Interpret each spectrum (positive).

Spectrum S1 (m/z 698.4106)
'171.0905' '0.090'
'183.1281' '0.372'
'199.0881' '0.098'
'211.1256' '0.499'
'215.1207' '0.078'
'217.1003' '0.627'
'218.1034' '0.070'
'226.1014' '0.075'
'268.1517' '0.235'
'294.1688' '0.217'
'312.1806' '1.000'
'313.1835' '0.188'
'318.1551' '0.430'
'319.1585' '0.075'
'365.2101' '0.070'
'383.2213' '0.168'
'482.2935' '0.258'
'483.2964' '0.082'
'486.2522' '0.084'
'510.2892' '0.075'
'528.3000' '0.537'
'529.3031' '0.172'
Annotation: Unassigned. Elutes at 2.7 min.

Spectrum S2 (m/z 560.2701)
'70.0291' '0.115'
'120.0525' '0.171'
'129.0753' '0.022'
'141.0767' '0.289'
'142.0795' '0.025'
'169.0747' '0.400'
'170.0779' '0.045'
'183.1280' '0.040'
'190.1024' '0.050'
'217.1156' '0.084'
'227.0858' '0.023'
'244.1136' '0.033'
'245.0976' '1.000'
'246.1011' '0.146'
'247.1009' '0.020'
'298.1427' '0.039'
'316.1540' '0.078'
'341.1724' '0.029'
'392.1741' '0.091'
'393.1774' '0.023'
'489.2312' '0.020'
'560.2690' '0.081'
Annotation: Small ions: 141.0767 C5H9N4O+, 70.0291 C3H4NO+. Elutes at 2.7 min.

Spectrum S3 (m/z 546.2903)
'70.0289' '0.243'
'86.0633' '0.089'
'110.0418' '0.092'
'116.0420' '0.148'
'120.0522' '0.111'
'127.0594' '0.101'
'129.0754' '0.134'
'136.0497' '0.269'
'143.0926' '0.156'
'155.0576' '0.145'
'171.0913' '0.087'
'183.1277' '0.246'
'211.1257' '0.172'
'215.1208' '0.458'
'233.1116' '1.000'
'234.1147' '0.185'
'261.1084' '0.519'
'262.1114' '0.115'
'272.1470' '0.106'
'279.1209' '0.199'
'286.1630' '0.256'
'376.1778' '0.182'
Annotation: Small ions: 171.0913 C11H11N2+, 143.0926 C5H11N4O+, 70.0289 C3H4NO+. Elutes at 2.7 min.

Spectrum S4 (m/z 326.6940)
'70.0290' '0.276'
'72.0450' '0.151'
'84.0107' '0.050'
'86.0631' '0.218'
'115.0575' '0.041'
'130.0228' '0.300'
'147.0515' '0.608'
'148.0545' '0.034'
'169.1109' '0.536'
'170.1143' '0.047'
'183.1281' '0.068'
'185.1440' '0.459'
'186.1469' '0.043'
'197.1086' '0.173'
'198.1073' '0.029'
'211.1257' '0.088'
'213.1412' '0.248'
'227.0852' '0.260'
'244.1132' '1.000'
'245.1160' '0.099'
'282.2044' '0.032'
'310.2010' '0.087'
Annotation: Small ions: 72.0450 C3H6NO+, 70.0290 C3H4NO+. Elutes at 2.8 min.

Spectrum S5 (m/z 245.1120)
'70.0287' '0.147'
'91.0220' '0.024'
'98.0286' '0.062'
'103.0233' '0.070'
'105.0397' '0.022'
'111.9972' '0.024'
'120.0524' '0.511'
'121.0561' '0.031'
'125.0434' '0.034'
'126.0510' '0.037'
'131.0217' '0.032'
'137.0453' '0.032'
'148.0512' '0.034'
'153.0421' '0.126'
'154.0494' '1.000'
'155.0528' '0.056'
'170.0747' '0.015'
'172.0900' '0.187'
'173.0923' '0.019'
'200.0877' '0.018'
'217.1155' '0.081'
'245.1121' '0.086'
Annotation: Losses from the precursor: C3H9NO2 to 154.0494. Small ions: 154.0494 C7H8NO3+, 70.0287 C3H4NO+. Elutes at 2.8 min.

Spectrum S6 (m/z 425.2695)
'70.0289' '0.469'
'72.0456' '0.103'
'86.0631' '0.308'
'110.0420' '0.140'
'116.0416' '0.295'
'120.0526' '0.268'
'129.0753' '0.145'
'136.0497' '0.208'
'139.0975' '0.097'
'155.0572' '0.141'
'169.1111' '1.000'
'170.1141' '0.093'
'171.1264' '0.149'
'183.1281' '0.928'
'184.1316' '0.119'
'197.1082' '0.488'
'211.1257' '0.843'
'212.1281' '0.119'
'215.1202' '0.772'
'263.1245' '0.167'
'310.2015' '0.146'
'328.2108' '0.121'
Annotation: Small ions: 139.0975 C6H11N4+, 70.0289 C3H4NO+. Elutes at 2.8 min.

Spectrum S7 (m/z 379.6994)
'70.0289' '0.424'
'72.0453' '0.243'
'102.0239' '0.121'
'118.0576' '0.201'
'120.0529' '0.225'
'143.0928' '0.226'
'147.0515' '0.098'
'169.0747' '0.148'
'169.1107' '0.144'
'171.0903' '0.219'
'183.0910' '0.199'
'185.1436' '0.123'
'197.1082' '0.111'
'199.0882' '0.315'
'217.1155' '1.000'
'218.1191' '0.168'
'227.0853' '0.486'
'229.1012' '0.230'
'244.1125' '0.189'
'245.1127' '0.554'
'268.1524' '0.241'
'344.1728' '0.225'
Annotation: Small ions: 143.0928 C5H11N4O+, 70.0289 C3H4NO+. Elutes at 3.2 min.

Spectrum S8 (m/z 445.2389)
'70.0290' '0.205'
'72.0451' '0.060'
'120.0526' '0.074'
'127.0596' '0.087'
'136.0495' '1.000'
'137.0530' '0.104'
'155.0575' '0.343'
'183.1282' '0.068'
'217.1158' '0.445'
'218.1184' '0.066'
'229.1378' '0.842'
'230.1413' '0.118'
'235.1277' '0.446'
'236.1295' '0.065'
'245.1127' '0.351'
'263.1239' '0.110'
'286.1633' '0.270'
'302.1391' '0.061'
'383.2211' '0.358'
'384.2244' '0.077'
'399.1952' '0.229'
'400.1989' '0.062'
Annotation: Likely magnesium adduct ion: MgC17H38N2O8Na+. Elutes at 3.4 min.

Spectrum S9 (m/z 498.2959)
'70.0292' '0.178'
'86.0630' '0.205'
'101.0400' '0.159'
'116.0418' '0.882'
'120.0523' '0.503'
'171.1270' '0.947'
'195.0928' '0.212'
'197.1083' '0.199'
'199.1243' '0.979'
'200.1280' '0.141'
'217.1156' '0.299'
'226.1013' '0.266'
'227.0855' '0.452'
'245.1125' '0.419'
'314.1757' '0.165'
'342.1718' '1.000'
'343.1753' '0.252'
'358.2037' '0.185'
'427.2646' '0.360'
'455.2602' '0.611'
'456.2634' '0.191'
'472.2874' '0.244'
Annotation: Small ions: 70.0292 C3H4NO+. Elutes at 3.5 min.

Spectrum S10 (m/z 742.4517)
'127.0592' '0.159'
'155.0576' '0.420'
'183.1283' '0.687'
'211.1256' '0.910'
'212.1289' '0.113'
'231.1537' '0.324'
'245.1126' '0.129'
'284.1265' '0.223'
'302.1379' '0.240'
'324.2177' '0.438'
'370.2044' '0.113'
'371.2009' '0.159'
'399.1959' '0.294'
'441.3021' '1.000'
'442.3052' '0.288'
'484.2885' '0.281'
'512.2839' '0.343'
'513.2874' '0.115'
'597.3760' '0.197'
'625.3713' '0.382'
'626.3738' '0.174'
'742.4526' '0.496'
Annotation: Tentative composition C38H60N7O8+. The call may need more than this one scan. Elutes at 3.5 min.
Possible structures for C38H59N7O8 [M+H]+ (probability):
- CCC(C)C(NC(=O)C(NC(=O)C1CCCN1C(=O)C(Cc1ccccc1)NC(=O)C1CCCN1C(=O)CN)C(C)CC)C(=O)NC(C(=O)O)C(C)C, p=11%
- CCC(C)C(NC(=O)C1CCCN1C(=O)C(Cc1ccccc1)NC(=O)C1CCCN1C(=O)CN)C(=O)NC(CC(C)C)C(=O)NC(C(=O)O)C(C)C, p=6%
- none of these, p=83%

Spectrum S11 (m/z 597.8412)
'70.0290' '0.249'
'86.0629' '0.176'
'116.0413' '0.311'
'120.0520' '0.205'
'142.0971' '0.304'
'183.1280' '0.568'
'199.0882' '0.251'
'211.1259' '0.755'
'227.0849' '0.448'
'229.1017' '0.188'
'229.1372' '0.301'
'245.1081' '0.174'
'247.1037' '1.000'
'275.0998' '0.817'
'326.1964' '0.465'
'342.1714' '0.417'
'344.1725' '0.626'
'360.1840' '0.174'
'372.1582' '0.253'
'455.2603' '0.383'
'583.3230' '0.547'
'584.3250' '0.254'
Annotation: Small ions: 142.0971 C6H12N3O+, 70.0290 C3H4NO+. Elutes at 3.6 min.

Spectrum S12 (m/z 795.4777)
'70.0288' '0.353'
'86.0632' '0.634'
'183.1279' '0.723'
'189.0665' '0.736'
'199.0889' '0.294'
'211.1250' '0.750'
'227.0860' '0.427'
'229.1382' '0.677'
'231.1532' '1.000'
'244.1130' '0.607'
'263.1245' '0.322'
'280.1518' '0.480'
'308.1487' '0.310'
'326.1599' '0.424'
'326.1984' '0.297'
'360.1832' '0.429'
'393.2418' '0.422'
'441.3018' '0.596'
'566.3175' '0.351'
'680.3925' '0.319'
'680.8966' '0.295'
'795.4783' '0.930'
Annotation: Small ions: 70.0288 C3H4NO+. Elutes at 3.6 min.

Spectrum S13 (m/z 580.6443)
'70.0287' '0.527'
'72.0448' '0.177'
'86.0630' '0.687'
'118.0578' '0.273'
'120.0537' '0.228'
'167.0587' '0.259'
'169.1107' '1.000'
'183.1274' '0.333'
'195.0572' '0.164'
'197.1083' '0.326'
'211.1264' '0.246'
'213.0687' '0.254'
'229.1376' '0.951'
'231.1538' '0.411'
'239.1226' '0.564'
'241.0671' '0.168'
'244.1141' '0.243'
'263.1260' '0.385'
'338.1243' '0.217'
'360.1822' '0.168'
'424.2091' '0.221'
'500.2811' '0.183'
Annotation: Small ions: 72.0448 C3H6NO+, 70.0287 C3H4NO+. Elutes at 3.8 min.

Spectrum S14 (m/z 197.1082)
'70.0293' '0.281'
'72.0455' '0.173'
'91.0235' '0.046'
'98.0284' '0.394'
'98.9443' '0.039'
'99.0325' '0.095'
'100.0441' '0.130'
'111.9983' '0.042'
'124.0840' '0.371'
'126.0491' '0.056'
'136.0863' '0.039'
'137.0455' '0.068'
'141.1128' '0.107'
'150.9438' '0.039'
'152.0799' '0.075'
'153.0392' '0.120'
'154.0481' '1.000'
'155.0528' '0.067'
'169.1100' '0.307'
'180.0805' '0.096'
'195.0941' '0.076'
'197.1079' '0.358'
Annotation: Not annotated. Elutes at 3.9 min.

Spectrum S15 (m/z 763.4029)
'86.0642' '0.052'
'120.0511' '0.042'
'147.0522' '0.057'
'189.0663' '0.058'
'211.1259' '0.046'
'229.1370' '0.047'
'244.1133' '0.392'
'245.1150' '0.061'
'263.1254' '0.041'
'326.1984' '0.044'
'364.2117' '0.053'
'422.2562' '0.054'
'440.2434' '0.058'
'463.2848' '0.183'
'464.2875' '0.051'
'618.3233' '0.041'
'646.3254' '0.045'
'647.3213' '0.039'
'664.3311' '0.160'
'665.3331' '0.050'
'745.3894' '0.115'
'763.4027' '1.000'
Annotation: Losses from the precursor: H2O to 745.3894. Elutes at 4.0 min.

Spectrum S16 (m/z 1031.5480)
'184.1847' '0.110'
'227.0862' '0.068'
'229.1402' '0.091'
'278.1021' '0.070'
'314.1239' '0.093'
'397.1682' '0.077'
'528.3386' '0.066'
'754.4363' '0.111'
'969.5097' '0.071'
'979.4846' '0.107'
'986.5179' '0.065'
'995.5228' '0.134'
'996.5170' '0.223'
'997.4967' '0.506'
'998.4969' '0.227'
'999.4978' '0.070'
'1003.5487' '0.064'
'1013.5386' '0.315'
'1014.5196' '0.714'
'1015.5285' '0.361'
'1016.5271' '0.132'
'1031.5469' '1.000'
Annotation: Losses from the precursor: NH3 to 1014.5196, 2 H2O to 995.5228. Elutes at 4.1 min.

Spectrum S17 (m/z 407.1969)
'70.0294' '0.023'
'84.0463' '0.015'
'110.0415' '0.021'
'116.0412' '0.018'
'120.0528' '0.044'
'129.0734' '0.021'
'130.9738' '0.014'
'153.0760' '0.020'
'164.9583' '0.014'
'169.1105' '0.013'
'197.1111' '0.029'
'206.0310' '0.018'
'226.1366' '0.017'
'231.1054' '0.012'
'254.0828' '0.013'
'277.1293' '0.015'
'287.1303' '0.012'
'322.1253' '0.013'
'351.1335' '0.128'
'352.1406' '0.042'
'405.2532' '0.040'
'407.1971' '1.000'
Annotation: Losses from the precursor: C4H8 to 351.1335. Small ions: 153.0760 C5H13O5+. Elutes at 4.1 min.

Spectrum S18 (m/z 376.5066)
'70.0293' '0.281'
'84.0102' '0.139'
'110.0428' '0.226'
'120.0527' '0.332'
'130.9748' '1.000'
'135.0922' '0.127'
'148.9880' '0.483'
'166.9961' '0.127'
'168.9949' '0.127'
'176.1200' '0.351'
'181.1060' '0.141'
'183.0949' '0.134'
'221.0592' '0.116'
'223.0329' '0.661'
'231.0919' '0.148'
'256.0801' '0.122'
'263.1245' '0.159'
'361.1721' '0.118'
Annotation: Reads as inorganic or metal-containing ion. A better scan would help confirm this. Elutes at 4.2 min.

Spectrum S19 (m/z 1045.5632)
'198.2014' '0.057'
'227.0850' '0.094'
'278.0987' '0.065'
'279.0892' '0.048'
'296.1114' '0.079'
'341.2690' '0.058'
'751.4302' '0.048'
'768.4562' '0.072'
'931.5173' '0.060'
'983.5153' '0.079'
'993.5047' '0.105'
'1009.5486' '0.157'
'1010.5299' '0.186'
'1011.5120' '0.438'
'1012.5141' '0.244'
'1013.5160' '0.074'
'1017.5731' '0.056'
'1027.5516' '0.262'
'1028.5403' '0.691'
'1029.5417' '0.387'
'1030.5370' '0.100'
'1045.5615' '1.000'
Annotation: Losses from the precursor: H2O to 1027.5516. Elutes at 4.2 min.

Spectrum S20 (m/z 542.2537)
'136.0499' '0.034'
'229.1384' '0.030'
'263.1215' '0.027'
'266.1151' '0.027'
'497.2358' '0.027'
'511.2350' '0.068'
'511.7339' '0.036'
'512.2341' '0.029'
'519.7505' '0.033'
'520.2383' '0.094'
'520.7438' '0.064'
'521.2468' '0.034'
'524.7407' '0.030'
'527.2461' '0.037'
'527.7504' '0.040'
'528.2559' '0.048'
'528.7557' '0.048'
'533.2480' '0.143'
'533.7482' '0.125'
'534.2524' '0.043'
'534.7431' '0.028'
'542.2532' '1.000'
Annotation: No confident match or formula. Elutes at 4.2 min.

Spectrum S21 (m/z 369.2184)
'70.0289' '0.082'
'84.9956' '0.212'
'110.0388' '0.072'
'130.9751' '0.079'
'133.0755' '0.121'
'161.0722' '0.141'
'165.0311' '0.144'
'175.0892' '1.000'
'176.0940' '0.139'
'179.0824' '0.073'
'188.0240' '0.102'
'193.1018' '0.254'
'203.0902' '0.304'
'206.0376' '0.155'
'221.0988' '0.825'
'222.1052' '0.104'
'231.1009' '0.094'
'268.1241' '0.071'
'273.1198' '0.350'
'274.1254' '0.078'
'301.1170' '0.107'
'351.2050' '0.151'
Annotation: Small ions: 133.0755 C8H9N2+, 70.0289 C3H4NO+. Elutes at 4.3 min.

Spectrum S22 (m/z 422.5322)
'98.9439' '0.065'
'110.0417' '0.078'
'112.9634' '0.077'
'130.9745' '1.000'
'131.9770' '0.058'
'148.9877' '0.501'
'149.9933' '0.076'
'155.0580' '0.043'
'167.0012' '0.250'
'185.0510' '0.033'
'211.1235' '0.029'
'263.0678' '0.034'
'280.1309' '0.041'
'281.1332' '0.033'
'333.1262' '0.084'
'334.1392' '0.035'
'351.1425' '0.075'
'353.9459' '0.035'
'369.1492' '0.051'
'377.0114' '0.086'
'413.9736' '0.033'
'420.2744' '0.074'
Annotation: Reads as inorganic or metal-containing ion. Elutes at 4.3 min.

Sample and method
Sample origin: Staphylococcus sp.
Acquired on: impact HD
Study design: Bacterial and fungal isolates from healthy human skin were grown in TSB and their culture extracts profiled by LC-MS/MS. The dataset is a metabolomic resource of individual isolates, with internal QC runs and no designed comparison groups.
This injection: medium: TSB; material: culture extract of skin isolate; extract: SPE HLB, 100% MeOH elution; setting: human skin isolate
Data set: Human Skin Microbiome Isolates
Tags: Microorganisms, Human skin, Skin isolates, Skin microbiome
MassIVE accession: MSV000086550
